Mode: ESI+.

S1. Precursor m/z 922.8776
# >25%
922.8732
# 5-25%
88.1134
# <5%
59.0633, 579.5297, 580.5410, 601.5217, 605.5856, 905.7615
Tentative composition C58H116NO6+. Retention time: 10.8 min.

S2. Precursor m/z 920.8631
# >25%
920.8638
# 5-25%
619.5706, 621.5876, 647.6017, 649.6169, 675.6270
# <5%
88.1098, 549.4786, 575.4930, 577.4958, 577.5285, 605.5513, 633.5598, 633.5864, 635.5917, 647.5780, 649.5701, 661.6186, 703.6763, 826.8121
Tentative composition C58H114NO6+. The call may need more than this one scan. Retention time: 11.2 min.

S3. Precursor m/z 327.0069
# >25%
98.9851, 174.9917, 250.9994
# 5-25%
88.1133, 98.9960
Tentative composition C9H19Cl3O4P+. Estimated probability 0.80. Retention time: 18.1 min.
Possible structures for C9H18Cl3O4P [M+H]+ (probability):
  Tris(2-chloropropyl) phosphate, CC(Cl)COP(=O)(OCC(C)Cl)OCC(C)Cl, p=0.32
  Tris(1-chloro-2-propyl)phosphate, CC(CCl)OP(=O)(OC(C)CCl)OC(C)CCl, p=0.17
  bis(1-chloropropan-2-yl) 2-chloropropyl phosphate, CC(Cl)COP(=O)(OC(C)CCl)OC(C)CCl, p=0.06
  1-chloropropan-2-yl bis(2-chloropropyl) phosphate, CC(Cl)COP(=O)(OCC(C)Cl)OC(C)CCl, p=0.04
  Tris(3-chloropropyl) phosphate, O=P(OCCCCl)(OCCCCl)OCCCCl, p=0.04
  something else, p=0.37

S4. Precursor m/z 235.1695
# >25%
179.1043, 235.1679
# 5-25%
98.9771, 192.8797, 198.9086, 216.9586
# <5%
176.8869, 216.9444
Tentative composition C15H23O2+. This scan alone may not settle the call. Retention time: 18.2 min.

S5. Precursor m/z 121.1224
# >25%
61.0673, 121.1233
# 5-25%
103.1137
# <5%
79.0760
Tentative composition C6H17O2+. Some main peaks are unassigned, so the spectrum may be mixed. Retention time: 19.8 min.

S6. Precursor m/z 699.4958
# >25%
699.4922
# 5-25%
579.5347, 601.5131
Ion C37H73NaO8P+, likely [M+Na]+ of C37H73O8P; structure open. Estimated probability 0.80. Retention time: 12.8 min.
Annotated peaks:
  579.5347 = C35H72NaO4+
  601.5131 = C37H70NaO4+
  699.4922 = precursor

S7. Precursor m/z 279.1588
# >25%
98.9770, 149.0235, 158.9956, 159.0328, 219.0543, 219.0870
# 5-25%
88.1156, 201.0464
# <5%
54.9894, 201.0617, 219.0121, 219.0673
Reads as calcium adduct ion (CaC10H27N2O4+). Estimated probability 0.73. Retention time: 11.4 min.

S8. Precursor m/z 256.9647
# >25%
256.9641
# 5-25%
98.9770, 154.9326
Likely inorganic or metal-containing ion. This scan alone may not settle the call. Estimated probability 0.66. Retention time: 18.4 min.

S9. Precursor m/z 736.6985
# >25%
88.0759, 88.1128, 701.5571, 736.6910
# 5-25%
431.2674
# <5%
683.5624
Small ions: 88.1128 C5H14N+, 88.0759 C4H10NO+. Ranked ion formulas (unconfirmed): C50H90NO2+ 0.44. Retention time: 10.7 min.

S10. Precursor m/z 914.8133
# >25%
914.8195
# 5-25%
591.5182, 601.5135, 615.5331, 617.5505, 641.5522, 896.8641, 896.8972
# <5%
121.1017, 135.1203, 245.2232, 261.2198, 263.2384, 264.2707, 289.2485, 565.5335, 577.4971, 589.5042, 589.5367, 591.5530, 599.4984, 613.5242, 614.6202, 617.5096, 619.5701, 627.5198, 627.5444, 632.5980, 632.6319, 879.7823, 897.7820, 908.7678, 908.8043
Ion formula C58H108NO6+; adduct and structure open. Retention time: 10.6 min.

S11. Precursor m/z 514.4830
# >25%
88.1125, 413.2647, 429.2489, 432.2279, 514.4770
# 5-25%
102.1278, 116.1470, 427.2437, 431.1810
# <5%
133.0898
Small ions: 102.1278 C6H16N+, 88.1125 C5H14N+. Retention time: 12.9 min.

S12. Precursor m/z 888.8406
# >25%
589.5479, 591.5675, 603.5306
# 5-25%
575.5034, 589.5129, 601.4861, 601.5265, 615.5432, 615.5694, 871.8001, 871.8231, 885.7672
Tentative composition C57H110NO5+. This ion alone may not settle the call. Retention time: 11.0 min.

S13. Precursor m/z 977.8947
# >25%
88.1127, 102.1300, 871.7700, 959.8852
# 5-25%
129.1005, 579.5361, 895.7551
Losses from the precursor: H2O to 959.8852. Small ions: 88.1127 C5H14N+. Retention time: 10.8 min.

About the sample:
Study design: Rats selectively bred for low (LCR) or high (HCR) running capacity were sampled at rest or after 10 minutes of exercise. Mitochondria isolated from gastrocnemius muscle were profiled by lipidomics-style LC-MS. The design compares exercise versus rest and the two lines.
Run type: pooled QC
Method: positive mode
Dataset: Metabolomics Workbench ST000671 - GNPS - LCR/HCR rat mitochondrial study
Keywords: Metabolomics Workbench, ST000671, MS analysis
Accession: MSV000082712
